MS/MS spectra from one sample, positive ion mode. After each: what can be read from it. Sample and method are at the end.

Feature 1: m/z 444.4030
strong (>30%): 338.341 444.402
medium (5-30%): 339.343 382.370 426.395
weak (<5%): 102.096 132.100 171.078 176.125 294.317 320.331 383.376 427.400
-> [M+H]+ of C26H53NO4; a weak lead is CCCCCCCCC=CCCCCCCCCN(CCOCCO)CCOCCO or something close to it. (p = 0.66). Observed at 375 s.
Possible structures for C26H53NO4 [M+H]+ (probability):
- CCCCCCCCC=CCCCCCCCCN(CCOCCO)CCOCCO 66%
- something else 34%
Peaks:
- 444.402 C26H54NO4+ (precursor)
- 426.395 C26H52NO3+
- 382.370 C24H48NO2+
- 338.341 C22H44NO+

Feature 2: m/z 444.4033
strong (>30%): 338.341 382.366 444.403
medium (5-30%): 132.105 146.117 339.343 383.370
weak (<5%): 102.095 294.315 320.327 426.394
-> [M+H]+ of C26H53NO4; a weak lead is CCCCCCCCC=CCCCCCCCCN(CCOCCO)CCOCCO or something close to it. (p = 0.66). Observed at 376 s.
Possible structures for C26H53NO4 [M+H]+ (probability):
- CCCCCCCCC=CCCCCCCCCN(CCOCCO)CCOCCO 66%
- CCCCCCCCC=CCCCCCCCCN(C(C)OCCO)C(C)OCCO 5%
- something else 29%
Peaks:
- 444.403 C26H54NO4+ (precursor)
- 382.366 C24H48NO2+
- 338.341 C22H44NO+
- 146.117 C7H16NO2+

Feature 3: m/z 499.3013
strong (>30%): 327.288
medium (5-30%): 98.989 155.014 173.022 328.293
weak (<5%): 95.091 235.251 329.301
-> A weak lead: LPG 17:0, C23H47O9P, [M+H]+. (p = 0.94). Observed at 379 s.
Peaks:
- 327.288 C20H39O3+

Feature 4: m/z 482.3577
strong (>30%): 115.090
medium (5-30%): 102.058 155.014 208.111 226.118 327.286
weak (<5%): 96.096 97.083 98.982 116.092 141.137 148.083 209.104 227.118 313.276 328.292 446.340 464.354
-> Best ion formula, uncertain: C26H53KNO4+. This ion alone may not settle the call. Much of the strong signal is not assigned to this ion. Observed at 380 s.

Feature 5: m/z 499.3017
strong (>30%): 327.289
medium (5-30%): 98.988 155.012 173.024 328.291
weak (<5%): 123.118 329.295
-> A weak lead: LPG 17:0, C23H47O9P, [M+H]+. (p = 0.93). Observed at 381 s.
Peaks:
- 327.289 C20H39O3+

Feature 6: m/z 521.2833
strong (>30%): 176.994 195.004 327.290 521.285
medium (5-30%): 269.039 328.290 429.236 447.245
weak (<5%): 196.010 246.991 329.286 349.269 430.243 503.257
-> A weak lead: LPG 17:0, C23H47O9P, [M+Na]+. This ion alone may not settle the call. (p = 0.89). Observed at 383 s.
Peaks:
- 521.285 C23H47NaO9P+ (precursor)
- 429.236 C20H39NaO6P+
- 327.290 C20H39O3+
- 195.004 C3H9NaO6P+

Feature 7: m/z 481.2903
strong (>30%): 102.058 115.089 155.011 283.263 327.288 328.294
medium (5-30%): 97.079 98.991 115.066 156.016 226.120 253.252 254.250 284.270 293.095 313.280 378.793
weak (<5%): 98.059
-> Best ion formula, uncertain: C23H46O8P+. A better scan would help confirm this. (p = 0.83). Observed at 384 s.
Peaks:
- 327.288 C20H39O3+
- 283.263 C18H35O2+
- 253.252 C17H33O+
- 155.011 C3H8O5P+

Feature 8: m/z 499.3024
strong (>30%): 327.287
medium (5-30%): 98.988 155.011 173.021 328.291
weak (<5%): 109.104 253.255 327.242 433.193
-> A weak lead: LPG 17:0, C23H47O9P, [M+H]+. (p = 0.95). Observed at 386 s.
Peaks:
- 327.287 C20H39O3+
- 173.021 C3H10O6P+
- 155.011 C3H8O5P+

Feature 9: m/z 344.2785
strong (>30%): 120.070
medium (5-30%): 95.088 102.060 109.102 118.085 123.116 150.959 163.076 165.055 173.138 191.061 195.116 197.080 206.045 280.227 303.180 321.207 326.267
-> The ion is C19H38NO4+. A better scan would help confirm this. Much of the strong signal is not assigned to this ion. Observed at 390 s.

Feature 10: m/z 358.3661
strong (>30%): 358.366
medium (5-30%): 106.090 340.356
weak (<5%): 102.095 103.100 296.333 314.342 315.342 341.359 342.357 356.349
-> The ion is C22H48NO2+. A better scan would help confirm this. (p = 0.96). Observed at 401 s.
Peaks:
- 358.366 C22H48NO2+ (precursor)
- 340.356 C22H46NO+
- 314.342 C20H44NO+
- 296.333 C20H42N+

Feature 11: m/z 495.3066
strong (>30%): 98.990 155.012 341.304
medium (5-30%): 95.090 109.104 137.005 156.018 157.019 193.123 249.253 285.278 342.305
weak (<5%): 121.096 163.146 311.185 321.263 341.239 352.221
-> Best ion formula, uncertain: C24H48O8P+. (p = 0.89). Observed at 405 s.
Peaks:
- 341.304 C21H41O3+
- 285.278 C18H37O2+
- 193.123 C12H17O2+

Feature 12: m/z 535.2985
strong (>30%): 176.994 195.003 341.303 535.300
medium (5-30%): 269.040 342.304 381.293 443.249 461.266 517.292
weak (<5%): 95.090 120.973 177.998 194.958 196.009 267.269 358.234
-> Probably LPG 18:0, C24H49O9P, as [M+Na]+. (p = 0.88). Observed at 405 s.
Peaks:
- 535.300 C24H49NaO9P+ (precursor)
- 517.292 C24H47NaO8P+
- 341.303 C21H41O3+
- 195.003 C3H9NaO6P+

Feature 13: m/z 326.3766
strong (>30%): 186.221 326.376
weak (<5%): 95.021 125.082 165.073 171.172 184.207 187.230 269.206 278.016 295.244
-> [M]+ of C22H48N; a weak lead is Didecyl-dimethylammonium, CCCCCCCCCC[N+](C)(C)CCCCCCCCCC or something close to it. Likely class: Organonitrogen compounds. A better scan would help confirm this. (p = 0.52). Observed at 410 s.
Possible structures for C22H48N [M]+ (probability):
- Didecyl-dimethylammonium, CCCCCCCCCC[N+](C)(C)CCCCCCCCCC 52%
- something else 48%
Peaks:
- 326.376 C22H48N+ (precursor)
- 186.221 C12H28N+
- 184.207 C12H26N+

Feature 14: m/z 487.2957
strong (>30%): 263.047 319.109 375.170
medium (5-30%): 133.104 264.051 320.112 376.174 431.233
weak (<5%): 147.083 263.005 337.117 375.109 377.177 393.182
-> Tentatively CC(C)(C)c1cc2c(c(C(C)(C)C)c1)OP(=O)(O)Oc1c(cc(C(C)(C)C)cc1C(C)(C)C)C2 (C29H43O4P, [M+H]+). Likely class: Organic phosphoric acids and derivatives. (p = 0.52). Observed at 411 s.
Possible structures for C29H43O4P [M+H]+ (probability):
- CC(C)(C)c1cc2c(c(C(C)(C)C)c1)OP(=O)(O)Oc1c(cc(C(C)(C)C)cc1C(C)(C)C)C2 52%
- CC(C)(C)c1ccc2c(C(C)(C)C)c1Cc1c(C(C)(C)C)ccc(c1C(C)(C)C)OP(=O)(O)O2 4%
- COP1(=O)Oc2c(cc(C(C)(C)C)cc2C(C)(C)C)-c2cc(C(C)(C)C)cc(C(C)(C)C)c2O1 4%
- CC(C)(C)c1cc2c(c(C(C)(C)C)c1)Cc1c(cc(C(C)(C)C)cc1C(C)(C)C)OP(=O)(O)O2 4%
- something else 36%
Peaks:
- 431.233 C25H36O4P+
- 375.170 C21H28O4P+
- 319.109 C17H20O4P+
- 263.047 C13H12O4P+

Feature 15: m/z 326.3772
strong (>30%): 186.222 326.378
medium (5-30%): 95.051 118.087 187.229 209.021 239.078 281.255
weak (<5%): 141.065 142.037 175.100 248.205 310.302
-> [M]+ of C22H48N; a weak lead is Didecyl-dimethylammonium, CCCCCCCCCC[N+](C)(C)CCCCCCCCCC or something close to it. Observed at 412 s.

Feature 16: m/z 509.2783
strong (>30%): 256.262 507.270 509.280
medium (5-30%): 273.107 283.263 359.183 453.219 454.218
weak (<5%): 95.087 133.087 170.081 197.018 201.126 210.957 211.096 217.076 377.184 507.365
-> Best ion formula, uncertain: C29H43NaO4P+. This ion alone may not settle the call. Observed at 413 s.

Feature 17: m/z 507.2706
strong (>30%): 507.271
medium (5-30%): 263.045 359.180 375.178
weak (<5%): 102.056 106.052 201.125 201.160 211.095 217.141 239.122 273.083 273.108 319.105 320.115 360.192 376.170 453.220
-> Likely CCCc1ccc(C2OC(C(O)CO)C3OC(c4ccc(CCC)cc4)OC(CCC)C3O2)cc1 (C29H40O6, [M+Na]+). This ion alone may not settle the call. (p = 0.76). Observed at 415 s.
Peaks:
- 507.271 C29H40NaO6+ (precursor)
- 273.108 C14H18NaO4+
- 211.095 C9H16NaO4+
- 201.125 C12H18NaO+

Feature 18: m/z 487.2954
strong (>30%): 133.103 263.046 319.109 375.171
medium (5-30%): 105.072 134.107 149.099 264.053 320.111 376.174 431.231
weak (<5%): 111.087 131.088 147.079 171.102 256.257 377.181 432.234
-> Tentatively CC(C)(C)c1cc2c(c(C(C)(C)C)c1)OP(=O)(O)Oc1c(cc(C(C)(C)C)cc1C(C)(C)C)C2 (C29H43O4P, [M+H]+). (p = 0.55). Observed at 415 s.
Possible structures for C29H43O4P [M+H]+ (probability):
- CC(C)(C)c1cc2c(c(C(C)(C)C)c1)OP(=O)(O)Oc1c(cc(C(C)(C)C)cc1C(C)(C)C)C2 55%
- something else 45%
Peaks:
- 375.171 C21H28O4P+
- 319.109 C17H20O4P+
- 263.046 C13H12O4P+

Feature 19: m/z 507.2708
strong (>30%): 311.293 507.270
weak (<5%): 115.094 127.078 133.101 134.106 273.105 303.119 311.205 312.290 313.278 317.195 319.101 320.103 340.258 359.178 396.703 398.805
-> Best ion formula, uncertain: C29H40NaO6+. This ion alone may not settle the call. Observed at 417 s.

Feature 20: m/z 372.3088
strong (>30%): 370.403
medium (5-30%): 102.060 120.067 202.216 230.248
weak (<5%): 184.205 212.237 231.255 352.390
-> Best ion formula, uncertain: C21H42NO4+. Much of the strong signal is not assigned to this ion. Observed at 427 s.

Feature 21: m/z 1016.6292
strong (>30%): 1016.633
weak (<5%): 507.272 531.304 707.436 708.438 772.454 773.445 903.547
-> [M+Na]+ of C50H87N7O13; a weak lead is Lipopeptide NO, CC(C)CCCCCCC1CC(=O)NC(CCC(=O)O)C(=O)NC(CC(C)C)C(=O)NC(CC(C)C)C(=O)NC(C(C)C)C(=O)NC(CC(=O)O)C(=O)NC(CC(C)C)C(=O)NC(CC(C)C)C(=O)O1 or something close to it. This ion alone may not settle the call. (p = 0.51). Observed at 428 s.

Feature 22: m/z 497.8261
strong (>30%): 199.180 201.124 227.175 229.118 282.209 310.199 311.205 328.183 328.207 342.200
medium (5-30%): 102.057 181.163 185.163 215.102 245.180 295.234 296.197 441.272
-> No confident formula. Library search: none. Observed at 428 s.

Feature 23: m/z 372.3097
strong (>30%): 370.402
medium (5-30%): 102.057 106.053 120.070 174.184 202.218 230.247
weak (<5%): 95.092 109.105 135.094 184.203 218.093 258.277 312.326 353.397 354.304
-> Best ion formula, uncertain: C21H42NO4+. Much of the strong signal is not assigned to this ion. Observed at 428 s.

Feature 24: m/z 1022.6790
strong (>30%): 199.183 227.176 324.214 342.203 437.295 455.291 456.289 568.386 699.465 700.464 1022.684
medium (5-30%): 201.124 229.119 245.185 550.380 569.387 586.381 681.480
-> [M+H]+ of C52H91N7O13; a weak lead is [Leu4]Surfactin, CC(C)CCCCCCCC1CC(=O)NC(CCC(=O)O)C(=O)NC(CC(C)C)C(=O)NC(CC(C)C)C(=O)NC(CC(C)C)C(=O)NC(CC(=O)O)C(=O)NC(CC(C)C)C(=O)NC(CC(C)C)C(=O)O1 or something close to it. (p = 0.52). Observed at 450 s.
Peaks:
- 1022.684 C52H92N7O13+ (precursor)
- 245.185 C12H25N2O3+
- 227.176 C12H23N2O2+
- 201.124 C9H17N2O3+

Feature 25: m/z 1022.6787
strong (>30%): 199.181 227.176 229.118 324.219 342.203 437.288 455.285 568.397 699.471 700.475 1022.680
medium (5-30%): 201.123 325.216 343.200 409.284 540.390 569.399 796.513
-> Best ion formula, uncertain: C52H92N7O13+. A better scan would help confirm this. (p = 0.82). Observed at 451 s.
Possible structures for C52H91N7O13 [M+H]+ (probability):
- Surfactin B, CC(C)CCCCCCCCC1CC(=O)NC(CCC(=O)O)C(=O)NC(CC(C)C)C(=O)NC(CC(C)C)C(=O)NC(C(C)C)C(=O)NC(CC(=O)O)C(=O)NC(CC(C)C)C(=O)NC(CC(C)C)C(=O)O1 10%
- [Leu4]Surfactin, CC(C)CCCCCCCC1CC(=O)NC(CCC(=O)O)C(=O)NC(CC(C)C)C(=O)NC(CC(C)C)C(=O)NC(CC(C)C)C(=O)NC(CC(=O)O)C(=O)NC(CC(C)C)C(=O)NC(CC(C)C)C(=O)O1 7%
- Surfactin, CCCCCCCCCCCC1CC(=O)NC(CCC(=O)O)C(=O)NC(CC(C)C)C(=O)NC(CC(C)C)C(=O)NC(C(C)C)C(=O)NC(CC(=O)O)C(=O)NC(CC(C)C)C(=O)NC(CC(C)C)C(=O)O1 4%
- something else 79%
Peaks:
- 1022.680 C52H92N7O13+ (precursor)
- 229.118 C10H17N2O4+
- 227.176 C12H23N2O2+
- 201.123 C9H17N2O3+
- 199.181 C11H23N2O+

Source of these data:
Species: Bacillus subtilis
Instrument: maXis
Genotype: morphotype ML
Strain: EA-CB0015
Project: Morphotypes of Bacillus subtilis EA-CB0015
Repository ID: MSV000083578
